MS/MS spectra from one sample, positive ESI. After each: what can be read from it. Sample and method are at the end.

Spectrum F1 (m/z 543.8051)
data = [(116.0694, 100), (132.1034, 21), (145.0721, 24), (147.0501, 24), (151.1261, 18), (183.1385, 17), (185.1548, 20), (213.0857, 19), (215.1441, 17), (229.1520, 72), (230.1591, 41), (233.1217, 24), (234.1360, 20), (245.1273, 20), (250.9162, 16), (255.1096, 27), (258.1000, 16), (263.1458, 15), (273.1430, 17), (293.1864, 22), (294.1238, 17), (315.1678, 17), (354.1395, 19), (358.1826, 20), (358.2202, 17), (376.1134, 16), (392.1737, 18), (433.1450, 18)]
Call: Small ions: 132.1034 C6H14NO2+, 116.0694 C5H10NO2+. RT = 254 s

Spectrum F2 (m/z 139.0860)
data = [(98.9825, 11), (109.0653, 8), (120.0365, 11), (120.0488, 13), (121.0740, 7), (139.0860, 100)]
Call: Ion formula probably C7H11N2O+. RT = 255 s

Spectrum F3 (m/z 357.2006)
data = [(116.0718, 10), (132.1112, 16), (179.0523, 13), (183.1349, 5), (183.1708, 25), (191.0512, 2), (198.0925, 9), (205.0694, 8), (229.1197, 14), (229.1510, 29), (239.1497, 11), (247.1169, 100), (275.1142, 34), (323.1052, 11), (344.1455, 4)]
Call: Small ions: 132.1112 C5H14N3O+, 116.0718 C5H10NO2+. RT = 260 s

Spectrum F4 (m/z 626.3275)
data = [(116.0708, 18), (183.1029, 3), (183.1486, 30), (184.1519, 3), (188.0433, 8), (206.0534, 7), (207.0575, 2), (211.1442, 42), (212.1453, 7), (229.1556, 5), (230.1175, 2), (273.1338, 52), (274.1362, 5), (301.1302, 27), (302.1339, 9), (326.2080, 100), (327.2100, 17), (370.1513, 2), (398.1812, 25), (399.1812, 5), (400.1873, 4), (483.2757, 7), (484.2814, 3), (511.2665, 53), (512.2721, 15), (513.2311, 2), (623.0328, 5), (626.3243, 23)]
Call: Ion C31H44N7O7+, likely [M+H]+ of C31H43N7O7; structure open. RT = 265 s

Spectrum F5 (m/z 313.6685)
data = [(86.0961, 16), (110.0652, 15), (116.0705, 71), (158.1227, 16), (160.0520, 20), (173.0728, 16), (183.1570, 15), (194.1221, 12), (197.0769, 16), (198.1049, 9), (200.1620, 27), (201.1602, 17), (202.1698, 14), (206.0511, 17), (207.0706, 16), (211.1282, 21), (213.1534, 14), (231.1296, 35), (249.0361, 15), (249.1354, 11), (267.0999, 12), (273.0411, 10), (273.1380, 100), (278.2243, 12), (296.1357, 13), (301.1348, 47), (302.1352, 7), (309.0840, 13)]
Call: Small ions: 86.0961 C5H12N+. Often a marker: 86.0961 (leucine or isoleucine immonium); isomers are possible. RT = 265 s

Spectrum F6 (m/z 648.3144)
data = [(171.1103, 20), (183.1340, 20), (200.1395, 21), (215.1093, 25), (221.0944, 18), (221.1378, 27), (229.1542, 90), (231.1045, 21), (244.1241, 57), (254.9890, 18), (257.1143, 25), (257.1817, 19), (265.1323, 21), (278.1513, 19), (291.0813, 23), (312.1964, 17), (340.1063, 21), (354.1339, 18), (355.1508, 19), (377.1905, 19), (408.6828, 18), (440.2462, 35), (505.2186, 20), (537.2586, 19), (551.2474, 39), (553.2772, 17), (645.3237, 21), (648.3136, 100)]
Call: Ion formula probably C31H43N7NaO7+. Another ion of the same compound would help confirm this. RT = 266 s

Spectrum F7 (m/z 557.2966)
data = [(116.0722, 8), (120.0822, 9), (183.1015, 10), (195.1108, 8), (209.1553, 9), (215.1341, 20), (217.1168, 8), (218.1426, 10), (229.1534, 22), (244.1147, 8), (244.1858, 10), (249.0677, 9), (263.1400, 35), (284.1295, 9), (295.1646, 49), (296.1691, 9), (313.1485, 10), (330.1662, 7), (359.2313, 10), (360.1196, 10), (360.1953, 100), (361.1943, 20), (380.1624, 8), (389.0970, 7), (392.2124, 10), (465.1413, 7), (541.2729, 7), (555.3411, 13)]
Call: Ion C29H41N4O7+, likely [M+H]+ of C29H40N4O7; structure open. A better scan would help confirm this. RT = 272 s

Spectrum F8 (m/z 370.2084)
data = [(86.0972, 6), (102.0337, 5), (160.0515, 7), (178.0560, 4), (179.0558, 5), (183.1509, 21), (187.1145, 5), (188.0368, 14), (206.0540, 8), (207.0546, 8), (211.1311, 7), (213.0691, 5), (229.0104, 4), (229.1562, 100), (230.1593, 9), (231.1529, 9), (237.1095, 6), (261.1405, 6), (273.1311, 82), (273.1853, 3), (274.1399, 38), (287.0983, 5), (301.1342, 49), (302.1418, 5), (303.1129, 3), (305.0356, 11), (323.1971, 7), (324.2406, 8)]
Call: Small ions: 86.0972 C5H12N+. RT = 273 s

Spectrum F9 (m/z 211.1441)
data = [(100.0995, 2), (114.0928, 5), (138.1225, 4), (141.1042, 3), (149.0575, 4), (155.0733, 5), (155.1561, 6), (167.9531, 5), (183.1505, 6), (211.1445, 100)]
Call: Mass differences fit CO to 183.1505. [M+H]+ of C11H18N2O2; a weak lead is Cyclo(proline-leucine), CC(C)CC1NC(=O)C2CCCN2C1=O or something close to it. RT = 281 s

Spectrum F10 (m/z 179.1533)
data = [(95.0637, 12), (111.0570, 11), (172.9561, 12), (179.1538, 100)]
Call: Ion formula probably C11H19N2+. A better scan would help confirm this. RT = 284 s

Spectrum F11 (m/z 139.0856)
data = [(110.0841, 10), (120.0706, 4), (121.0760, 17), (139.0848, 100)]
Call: Mass differences fit H2O to 121.0760. Ion C7H11N2O+, likely [M+H]+ of C7H10N2O; structure open. RT = 288 s.
Candidates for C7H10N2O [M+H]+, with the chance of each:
- 0.14 1-hydroxy-4,6-dimethylpyridin-2-imine, Cc1cc(C)n(O)c(=N)c1
- 0.05 1-(1H-imidazol-2-yl)-2-methylprop-2-en-1-ol, C=C(C)C(O)c1ncc[nH]1
- 0.05 6-methyl-6,7-dihydro-5H-pyrrolo[1,2-a]imidazol-7-ol, CC1Cn2ccnc2C1O
- 0.76 other

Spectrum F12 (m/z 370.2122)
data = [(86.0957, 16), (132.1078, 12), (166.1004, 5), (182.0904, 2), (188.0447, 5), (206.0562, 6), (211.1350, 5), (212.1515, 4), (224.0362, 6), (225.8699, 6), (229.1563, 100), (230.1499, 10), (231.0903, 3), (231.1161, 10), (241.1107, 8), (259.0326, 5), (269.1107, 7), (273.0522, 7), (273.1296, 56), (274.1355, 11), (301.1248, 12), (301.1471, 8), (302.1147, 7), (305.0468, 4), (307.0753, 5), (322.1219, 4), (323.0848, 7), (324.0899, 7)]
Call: Small ions: 86.0957 C5H12N+. Often a marker: 86.0957 (leucine or isoleucine immonium); isomers are possible. Tentative formulas, best first: C21H28N3O3+, score 0.17. RT = 289 s

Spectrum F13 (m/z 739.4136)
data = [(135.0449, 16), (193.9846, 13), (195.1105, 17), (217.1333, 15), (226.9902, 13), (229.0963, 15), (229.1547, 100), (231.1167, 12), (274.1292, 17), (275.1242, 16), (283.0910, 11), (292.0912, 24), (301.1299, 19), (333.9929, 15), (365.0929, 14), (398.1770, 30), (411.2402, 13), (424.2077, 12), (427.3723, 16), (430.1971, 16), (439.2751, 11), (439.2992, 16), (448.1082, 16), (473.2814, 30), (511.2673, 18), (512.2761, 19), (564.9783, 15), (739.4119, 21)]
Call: Ion C37H55N8O8+, likely [M+H]+ of C37H54N8O8; structure open. A better scan would help confirm this. RT = 290 s

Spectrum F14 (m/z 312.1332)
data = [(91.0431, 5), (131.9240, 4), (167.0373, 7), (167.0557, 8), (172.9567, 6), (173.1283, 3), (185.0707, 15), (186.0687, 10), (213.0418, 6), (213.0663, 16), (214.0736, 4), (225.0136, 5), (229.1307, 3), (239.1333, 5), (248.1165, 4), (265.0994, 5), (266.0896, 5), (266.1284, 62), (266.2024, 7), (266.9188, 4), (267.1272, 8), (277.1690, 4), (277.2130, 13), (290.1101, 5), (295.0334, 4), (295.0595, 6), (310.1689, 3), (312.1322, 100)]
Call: Mass differences fit CH2O2 to 266.1284. Ion C17H18N3O3+, likely [M+H]+ of C17H17N3O3; structure open. RT = 298 s

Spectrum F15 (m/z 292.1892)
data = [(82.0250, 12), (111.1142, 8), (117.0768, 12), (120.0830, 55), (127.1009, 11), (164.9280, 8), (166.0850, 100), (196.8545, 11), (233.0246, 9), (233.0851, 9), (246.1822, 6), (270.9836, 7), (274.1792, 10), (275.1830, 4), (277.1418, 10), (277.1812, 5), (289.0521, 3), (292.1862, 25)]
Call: Ion C17H26NO3+, likely [M+H]+ of C17H25NO3; structure open. A better scan would help confirm this. RT = 302 s.
Candidates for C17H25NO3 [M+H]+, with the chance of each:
- 0.23 Phe-C8:0, CCCCCCCC(=O)NC(Cc1ccccc1)C(=O)O
- 0.05 CC(C)CCCCC(=O)NC(Cc1ccccc1)C(=O)O (in silico)
- 0.03 CCC(C)CCCC(=O)NC(Cc1ccccc1)C(=O)O (in silico)
- 0.69 other

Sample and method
Organism or sample type: Staphylococcus epidermidis
Mass spectrometer: maXis
Medium: Tryptic Soy Broth
Material: bacterial culture supernatant extract
Extract: methanol
Setting: healthy human skin isolate
Study: Staphylococcus healthy skin isolates
